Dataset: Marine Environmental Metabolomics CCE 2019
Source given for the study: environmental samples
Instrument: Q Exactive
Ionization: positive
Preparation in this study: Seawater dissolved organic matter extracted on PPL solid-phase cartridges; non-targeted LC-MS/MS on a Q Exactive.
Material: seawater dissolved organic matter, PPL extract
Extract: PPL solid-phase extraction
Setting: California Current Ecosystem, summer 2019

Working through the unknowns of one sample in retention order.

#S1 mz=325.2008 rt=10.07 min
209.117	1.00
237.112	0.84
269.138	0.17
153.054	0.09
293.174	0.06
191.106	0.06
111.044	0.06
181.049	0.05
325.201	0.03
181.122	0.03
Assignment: Ion C18H29O5+, likely [M+H]+ of C18H28O5; structure open.

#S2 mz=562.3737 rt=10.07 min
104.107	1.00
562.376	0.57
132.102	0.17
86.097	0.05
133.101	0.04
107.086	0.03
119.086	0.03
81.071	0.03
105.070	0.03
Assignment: [M+H]+ of C32H51NO7; a weak lead is LDGCC 22:6, CCC=CCC=CCC=CCC=CCC=CCC=CCCC(=O)OCC(O)COC(OCC[N+](C)(C)C)C(=O)[O-] or something close to it. Confidence 0.64.
Ranked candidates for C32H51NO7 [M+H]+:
- LDGCC 22:6, CCC=CCC=CCC=CCC=CCC=CCC=CCCC(=O)OCC(O)COC(OCC[N+](C)(C)C)C(=O)[O-] (0.64)
- CCC=CCC=CCC=CCC=CCC=CCC=CCCC(=O)OC(CO)COC(OCC[N+](C)(C)C)C(=O)[O-] (in silico) (0.03)
- other (0.33)
Assigned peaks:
- 562.376 = C32H52NO7+ precursor
- 133.101 = C10H13+
- 132.102 = C6H14NO2+
- 104.107 = C5H14NO+
- 86.097 = C5H12N+

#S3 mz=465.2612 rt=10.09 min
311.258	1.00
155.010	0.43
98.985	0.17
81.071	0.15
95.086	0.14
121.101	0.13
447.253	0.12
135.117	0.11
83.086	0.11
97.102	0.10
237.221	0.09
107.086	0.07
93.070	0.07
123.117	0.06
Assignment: Best ion formula, uncertain: C22H42O8P+. Confidence 0.81.
Assigned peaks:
- 447.253 = C22H40O7P+ loss of H2O
- 311.258 = C19H35O3+ loss of C3H7O5P
- 237.221 = C16H29O+
- 155.010 = C3H8O5P+
- 135.117 = C10H15+
- 123.117 = C9H15+
- 121.101 = C9H13+
- 107.086 = C8H11+
- 98.985 = H4O4P+
- 97.102 = C7H13+
- 95.086 = C7H11+
- 93.070 = C7H9+
- 83.086 = C6H11+
- 81.071 = C6H9+

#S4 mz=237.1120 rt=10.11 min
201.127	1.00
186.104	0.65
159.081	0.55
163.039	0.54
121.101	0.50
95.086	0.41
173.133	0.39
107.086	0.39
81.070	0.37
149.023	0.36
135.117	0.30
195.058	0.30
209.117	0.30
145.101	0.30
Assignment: Precursor loses CO to 209.117. Fragments with one fitting formula: 159.081 C11H11O+, 149.023 C8H5O3+, 135.117 C10H15+, 121.101 C9H13+, 107.086 C8H11+, 95.086 C7H11+, 81.070 C6H9+. Often a marker: 149.023 (phthalate); isomers are possible.

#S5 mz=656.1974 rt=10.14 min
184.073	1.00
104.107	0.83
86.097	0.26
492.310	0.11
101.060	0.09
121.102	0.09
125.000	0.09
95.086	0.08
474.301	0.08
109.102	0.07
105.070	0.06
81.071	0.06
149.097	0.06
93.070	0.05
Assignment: Fragments with one fitting formula: 149.097 C10H13O+, 121.102 C9H13+, 109.102 C8H13+, 105.070 C8H9+, 104.107 C5H14NO+, 101.060 C5H9O2+, 95.086 C7H11+, 93.070 C7H9+, 86.097 C5H12N+. Often a marker: 104.107 (choline); isomers are possible.

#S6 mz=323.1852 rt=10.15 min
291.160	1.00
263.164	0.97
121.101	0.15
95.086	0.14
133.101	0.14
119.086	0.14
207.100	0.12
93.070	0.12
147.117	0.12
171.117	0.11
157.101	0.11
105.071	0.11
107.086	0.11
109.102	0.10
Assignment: Ion C18H27O5+, likely [M+H]+ of C18H26O5; structure open. This scan alone may not settle the call. Confidence 0.90.
Assigned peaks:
- 291.160 = C17H23O4+ loss of CH4O
- 263.164 = C16H23O3+ loss of C2H4O2
- 171.117 = C13H15+ loss of C5H12O5
- 147.117 = C11H15+ loss of C7H12O5
- 133.101 = C10H13+ loss of C8H14O5
- 121.101 = C9H13+
- 119.086 = C9H11+
- 109.102 = C8H13+
- 107.086 = C8H11+
- 105.071 = C8H9+
- 95.086 = C7H11+
- 93.070 = C7H9+

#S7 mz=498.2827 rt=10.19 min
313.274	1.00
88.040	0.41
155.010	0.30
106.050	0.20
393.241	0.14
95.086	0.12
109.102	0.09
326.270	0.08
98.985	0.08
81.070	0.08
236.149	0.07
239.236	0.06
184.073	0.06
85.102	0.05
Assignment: A weak lead: LPS 16:0, C22H44NO9P, [M+H]+. Confidence 0.54.
Assigned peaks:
- 393.241 = C19H38O6P+ loss of C3H7NO3
- 326.270 = C19H36NO3+ loss of C3H9O6P
- 313.274 = C19H37O3+ loss of C3H8NO6P
- 236.149 = C10H22NO5+
- 155.010 = C3H8O5P+
- 109.102 = C8H13+
- 106.050 = C3H8NO3+
- 98.985 = H4O4P+
- 95.086 = C7H11+
- 88.040 = C3H6NO2+
- 85.102 = C6H13+
- 81.070 = C6H9+

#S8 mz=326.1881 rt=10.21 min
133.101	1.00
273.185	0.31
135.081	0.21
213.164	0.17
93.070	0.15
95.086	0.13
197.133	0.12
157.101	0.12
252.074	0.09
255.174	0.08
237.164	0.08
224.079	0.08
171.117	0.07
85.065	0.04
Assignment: Fragments with one fitting formula: 171.117 C13H15+, 135.081 C9H11O+, 133.101 C10H13+, 95.086 C7H11+, 93.070 C7H9+. Formula candidates: C18H29ClNO2+ (score 0.12, explains 68%).

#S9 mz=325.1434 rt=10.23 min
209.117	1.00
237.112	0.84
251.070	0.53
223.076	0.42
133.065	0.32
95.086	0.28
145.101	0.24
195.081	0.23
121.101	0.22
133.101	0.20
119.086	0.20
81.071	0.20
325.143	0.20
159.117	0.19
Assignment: Ion C20H21O4+, likely [M+H]+ of C20H20O4; structure open. Confidence 0.80.
Assigned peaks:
- 325.143 = C20H21O4+ precursor
- 251.070 = C16H11O3+ loss of C4H10O
- 223.076 = C15H11O2+ loss of C5H10O2
- 209.117 = C12H17O3+ loss of C8H4O
- 195.081 = C14H11O+ loss of C6H10O3
- 159.117 = C12H15+ loss of C8H6O4
- 133.101 = C10H13+ loss of C10H8O4
- 133.065 = C9H9O+ loss of C11H12O3
- 121.101 = C9H13+
- 119.086 = C9H11+
- 95.086 = C7H11+
- 81.071 = C6H9+

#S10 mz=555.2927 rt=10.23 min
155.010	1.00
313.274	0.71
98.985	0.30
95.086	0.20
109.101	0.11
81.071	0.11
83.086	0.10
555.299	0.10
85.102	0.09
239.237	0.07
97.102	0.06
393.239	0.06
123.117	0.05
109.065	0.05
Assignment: Likely the lipid LPI 16:0 (C25H49O12P, [M+H-H2O]+). Confidence 0.80.
Assigned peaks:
- 555.299 = C25H48O11P+ precursor
- 313.274 = C19H37O3+
- 239.237 = C16H31O+
- 155.010 = C3H8O5P+
- 123.117 = C9H15+
- 109.101 = C8H13+
- 109.065 = C7H9O+
- 98.985 = H4O4P+
- 97.102 = C7H13+
- 95.086 = C7H11+
- 85.102 = C6H13+
- 83.086 = C6H11+
- 81.071 = C6H9+

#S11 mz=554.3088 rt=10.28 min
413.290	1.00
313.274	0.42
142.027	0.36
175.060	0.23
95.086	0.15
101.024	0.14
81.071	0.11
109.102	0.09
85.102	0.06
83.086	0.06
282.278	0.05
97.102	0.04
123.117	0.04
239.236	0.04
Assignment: Likely the lipid PE 20:1;O2 (C25H48NO10P, [M+H]+). Confidence 0.72.
Assigned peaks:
- 413.290 = C23H41O6+ loss of C2H8NO4P
- 313.274 = C19H37O3+
- 175.060 = C7H11O5+
- 142.027 = C2H9NO4P+
- 123.117 = C9H15+
- 109.102 = C8H13+
- 101.024 = C4H5O3+
- 97.102 = C7H13+
- 95.086 = C7H11+
- 85.102 = C6H13+
- 83.086 = C6H11+
- 81.071 = C6H9+

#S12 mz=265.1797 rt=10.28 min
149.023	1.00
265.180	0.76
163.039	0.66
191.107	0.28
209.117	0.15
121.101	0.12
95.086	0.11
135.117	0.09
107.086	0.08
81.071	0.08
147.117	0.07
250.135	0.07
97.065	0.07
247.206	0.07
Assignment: Ion formula C16H25O3+; adduct and structure open.

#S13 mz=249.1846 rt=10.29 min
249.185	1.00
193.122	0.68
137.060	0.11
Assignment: [M+H]+ of C16H24O2, probably 3',5'-Bis(tert-butyl)-4'-hydroxyacetophenone, CC(=O)c1cc(C(C)(C)C)c(O)c(C(C)(C)C)c1. Confidence 0.86.
Ranked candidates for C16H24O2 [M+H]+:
- 3',5'-Bis(tert-butyl)-4'-hydroxyacetophenone, CC(=O)c1cc(C(C)(C)C)c(O)c(C(C)(C)C)c1 (0.86)
- 1-(3,5-dibutyl-4-hydroxyphenyl)ethanone, CCCCc1cc(C(C)=O)cc(CCCC)c1O (0.04)
- other (0.10)
Assigned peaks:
- 249.185 = C16H25O2+ precursor
- 193.122 = C12H17O2+ from *c1cc(C(C)=O)cc(C(C)(C)C)c1O
- 137.060 = C8H9O2+ loss of C8H16

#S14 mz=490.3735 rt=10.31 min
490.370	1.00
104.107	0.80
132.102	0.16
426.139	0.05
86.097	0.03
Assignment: Fragments with one fitting formula: 132.102 C6H14NO2+, 104.107 C5H14NO+. Often a marker: 104.107 (choline); isomers are possible. Formula candidates: C26H52NO7+ (score 0.79, explains 71%).

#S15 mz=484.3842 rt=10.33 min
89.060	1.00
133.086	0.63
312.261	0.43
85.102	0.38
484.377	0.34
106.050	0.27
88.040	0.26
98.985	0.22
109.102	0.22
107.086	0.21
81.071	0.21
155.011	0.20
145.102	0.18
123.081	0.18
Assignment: Ion formula C24H54NO8+; adduct and structure open. This scan alone may not settle the call. Confidence 0.92.
Assigned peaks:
- 133.086 = C6H13O3+
- 123.081 = C8H11O+
- 109.102 = C8H13+
- 107.086 = C8H11+
- 89.060 = C4H9O2+
- 85.102 = C6H13+
- 81.071 = C6H9+
